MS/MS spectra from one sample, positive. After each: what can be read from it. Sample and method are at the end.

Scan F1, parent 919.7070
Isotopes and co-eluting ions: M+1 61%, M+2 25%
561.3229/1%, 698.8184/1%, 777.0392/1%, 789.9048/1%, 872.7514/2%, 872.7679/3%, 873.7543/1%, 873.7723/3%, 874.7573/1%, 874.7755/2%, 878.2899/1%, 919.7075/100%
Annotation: Best ion formula, uncertain: C57H100KO6+. Another ion of the same compound would help confirm this. RT 11.7 min. Energy setting: 10.

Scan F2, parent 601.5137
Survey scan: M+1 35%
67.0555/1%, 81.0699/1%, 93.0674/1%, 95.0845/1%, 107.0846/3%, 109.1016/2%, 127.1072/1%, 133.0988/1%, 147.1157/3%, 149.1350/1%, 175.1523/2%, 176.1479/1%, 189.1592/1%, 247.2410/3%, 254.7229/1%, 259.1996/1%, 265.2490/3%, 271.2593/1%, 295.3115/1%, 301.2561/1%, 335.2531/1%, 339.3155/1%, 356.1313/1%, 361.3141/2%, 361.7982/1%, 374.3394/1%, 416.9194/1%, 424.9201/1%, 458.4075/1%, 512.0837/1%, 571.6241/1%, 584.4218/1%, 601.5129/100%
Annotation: Best ion formula, uncertain: C39H69O4+. RT 11.6 min. Energy setting: 10.

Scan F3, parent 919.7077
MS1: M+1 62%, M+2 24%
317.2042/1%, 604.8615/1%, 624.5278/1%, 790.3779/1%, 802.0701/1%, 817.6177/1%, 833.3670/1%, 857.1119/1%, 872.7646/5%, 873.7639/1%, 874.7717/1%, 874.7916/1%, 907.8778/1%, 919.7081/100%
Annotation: Best ion formula, uncertain: C57H100KO6+. Another ion of the same compound would help confirm this. RT 11.7 min. Energy setting: 10.

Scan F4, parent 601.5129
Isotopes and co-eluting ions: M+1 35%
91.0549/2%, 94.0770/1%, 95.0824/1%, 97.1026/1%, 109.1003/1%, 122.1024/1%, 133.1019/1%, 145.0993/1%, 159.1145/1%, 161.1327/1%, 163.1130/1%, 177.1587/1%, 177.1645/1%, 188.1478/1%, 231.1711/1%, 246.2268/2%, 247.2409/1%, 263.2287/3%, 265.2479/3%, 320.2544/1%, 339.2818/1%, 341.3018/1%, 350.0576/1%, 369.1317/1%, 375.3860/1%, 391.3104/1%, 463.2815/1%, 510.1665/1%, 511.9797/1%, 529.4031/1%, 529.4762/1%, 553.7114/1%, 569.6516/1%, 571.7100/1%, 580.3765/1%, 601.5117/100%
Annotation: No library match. No confident formula. RT 11.8 min. Energy setting: 10.

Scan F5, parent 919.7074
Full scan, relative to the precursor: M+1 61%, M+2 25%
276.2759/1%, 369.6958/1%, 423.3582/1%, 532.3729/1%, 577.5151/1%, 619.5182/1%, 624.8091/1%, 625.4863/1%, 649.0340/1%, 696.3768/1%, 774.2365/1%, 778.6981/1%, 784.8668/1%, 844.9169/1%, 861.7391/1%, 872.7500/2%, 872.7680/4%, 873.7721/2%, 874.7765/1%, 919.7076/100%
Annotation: Best ion formula, uncertain: C57H100KO6+. Another ion of the same compound would help confirm this. RT 11.7 min. Energy setting: 10.

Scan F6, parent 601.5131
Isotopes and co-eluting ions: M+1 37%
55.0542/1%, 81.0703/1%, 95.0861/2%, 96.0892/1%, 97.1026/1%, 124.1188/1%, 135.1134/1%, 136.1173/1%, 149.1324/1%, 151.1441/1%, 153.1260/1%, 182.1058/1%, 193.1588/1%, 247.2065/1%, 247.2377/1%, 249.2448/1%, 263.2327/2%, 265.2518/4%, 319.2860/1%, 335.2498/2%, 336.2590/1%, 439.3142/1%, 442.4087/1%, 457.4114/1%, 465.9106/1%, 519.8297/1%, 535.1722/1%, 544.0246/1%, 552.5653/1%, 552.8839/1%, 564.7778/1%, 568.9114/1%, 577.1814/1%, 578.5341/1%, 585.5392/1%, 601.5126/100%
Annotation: Best ion formula, uncertain: C39H69O4+. RT 11.7 min. Energy setting: 10.

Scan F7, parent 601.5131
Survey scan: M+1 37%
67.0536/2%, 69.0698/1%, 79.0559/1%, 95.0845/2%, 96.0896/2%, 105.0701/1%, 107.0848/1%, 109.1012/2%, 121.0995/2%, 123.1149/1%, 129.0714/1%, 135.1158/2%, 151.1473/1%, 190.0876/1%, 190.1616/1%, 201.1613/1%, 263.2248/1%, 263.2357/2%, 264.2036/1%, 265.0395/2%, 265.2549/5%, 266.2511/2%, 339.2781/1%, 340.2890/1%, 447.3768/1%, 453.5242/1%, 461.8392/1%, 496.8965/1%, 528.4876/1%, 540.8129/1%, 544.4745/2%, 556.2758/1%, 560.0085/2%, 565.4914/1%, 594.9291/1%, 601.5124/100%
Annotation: Best ion formula, uncertain: C39H69O4+. A better scan would help confirm this. RT 11.7 min. Energy setting: 10.

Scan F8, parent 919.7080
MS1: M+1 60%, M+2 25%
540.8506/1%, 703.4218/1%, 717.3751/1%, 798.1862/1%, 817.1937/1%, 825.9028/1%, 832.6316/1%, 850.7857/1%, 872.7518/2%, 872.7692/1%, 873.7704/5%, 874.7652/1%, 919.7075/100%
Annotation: Best ion formula, uncertain: C57H100KO6+. Another ion of the same compound would help confirm this. RT 11.6 min. Energy setting: 10.

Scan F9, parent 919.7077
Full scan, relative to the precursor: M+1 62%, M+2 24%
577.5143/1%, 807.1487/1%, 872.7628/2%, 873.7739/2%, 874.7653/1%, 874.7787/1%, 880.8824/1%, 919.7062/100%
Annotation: Best ion formula, uncertain: C57H100KO6+. Another ion of the same compound would help confirm this. RT 11.7 min. Energy setting: 10.

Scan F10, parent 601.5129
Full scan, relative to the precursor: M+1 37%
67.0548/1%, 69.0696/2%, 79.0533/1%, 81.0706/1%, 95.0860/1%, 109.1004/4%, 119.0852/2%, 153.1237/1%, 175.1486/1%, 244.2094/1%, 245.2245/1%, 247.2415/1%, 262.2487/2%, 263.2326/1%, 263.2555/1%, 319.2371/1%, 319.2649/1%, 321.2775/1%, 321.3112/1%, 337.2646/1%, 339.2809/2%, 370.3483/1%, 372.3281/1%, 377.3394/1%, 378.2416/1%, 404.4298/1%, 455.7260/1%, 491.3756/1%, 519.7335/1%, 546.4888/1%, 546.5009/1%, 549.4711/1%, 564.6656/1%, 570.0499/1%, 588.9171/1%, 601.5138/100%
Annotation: Best ion formula, uncertain: C39H69O4+. A better scan would help confirm this. RT 11.7 min. Energy setting: 10.

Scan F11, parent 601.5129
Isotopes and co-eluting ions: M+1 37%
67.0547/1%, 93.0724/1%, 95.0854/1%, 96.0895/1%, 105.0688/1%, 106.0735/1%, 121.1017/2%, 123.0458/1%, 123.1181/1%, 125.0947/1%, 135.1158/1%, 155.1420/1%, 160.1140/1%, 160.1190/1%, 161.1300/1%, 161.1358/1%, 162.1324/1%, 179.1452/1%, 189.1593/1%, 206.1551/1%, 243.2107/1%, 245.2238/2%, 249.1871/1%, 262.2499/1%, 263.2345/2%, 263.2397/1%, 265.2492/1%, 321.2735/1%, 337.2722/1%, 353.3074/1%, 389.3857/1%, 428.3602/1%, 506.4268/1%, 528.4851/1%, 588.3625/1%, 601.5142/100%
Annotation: Best ion formula, uncertain: C39H69O4+. RT 11.7 min. Energy setting: 10.

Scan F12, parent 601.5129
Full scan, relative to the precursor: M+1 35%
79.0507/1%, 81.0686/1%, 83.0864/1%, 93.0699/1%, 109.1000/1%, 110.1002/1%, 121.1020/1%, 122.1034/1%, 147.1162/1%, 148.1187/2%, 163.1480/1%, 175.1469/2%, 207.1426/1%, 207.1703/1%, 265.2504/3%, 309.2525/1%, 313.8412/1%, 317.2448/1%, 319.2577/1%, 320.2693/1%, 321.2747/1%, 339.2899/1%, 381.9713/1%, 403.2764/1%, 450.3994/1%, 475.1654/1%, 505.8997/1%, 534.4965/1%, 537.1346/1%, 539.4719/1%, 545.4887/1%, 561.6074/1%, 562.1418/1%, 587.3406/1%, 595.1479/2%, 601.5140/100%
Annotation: Best ion formula, uncertain: C39H69O4+. A better scan would help confirm this. RT 11.8 min. Energy setting: 10.

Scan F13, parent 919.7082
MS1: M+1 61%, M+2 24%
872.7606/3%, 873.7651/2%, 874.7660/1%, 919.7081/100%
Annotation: Best ion formula, uncertain: C57H100KO6+. Another ion of the same compound would help confirm this. RT 11.6 min. Energy setting: 10.

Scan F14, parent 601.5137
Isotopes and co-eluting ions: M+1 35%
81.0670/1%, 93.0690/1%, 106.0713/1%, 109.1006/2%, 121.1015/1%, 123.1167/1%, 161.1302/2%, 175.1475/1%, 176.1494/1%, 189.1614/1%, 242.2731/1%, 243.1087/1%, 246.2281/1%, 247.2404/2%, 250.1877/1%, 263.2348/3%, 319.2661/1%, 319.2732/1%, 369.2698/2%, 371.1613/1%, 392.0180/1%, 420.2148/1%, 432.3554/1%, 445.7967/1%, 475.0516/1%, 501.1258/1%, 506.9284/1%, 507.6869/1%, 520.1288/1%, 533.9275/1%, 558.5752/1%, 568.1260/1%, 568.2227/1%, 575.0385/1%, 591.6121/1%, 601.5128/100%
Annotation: C39H69O4+; most likely C39H70O5 as [M+H-H2O]+. No structure assigned. RT 11.7 min. Energy setting: 10.

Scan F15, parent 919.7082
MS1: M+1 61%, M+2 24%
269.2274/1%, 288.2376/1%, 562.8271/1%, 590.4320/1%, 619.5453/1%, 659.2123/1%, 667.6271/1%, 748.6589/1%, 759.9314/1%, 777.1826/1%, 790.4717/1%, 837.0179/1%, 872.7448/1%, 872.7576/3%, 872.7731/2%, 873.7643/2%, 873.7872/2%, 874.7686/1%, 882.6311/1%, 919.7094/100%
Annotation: Best ion formula, uncertain: C57H100KO6+. Another ion of the same compound would help confirm this. RT 11.7 min. Energy setting: 10.

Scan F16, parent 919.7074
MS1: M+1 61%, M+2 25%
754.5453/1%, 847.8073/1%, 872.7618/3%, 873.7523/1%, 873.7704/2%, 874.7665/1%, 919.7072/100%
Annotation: Best ion formula, uncertain: C57H100KO6+. Another ion of the same compound would help confirm this. RT 11.8 min. Energy setting: 10.

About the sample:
Instrument: Waters SYNAPT G2-S
